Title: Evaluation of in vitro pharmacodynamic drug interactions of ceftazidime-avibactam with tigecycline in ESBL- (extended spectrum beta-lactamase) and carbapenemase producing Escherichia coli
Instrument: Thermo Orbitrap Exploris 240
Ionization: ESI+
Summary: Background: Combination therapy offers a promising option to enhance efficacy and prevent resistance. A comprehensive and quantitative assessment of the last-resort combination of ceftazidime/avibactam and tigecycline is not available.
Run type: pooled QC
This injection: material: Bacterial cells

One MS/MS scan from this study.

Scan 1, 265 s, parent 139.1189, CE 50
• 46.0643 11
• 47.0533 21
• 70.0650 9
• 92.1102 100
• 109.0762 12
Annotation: No confident formula. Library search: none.
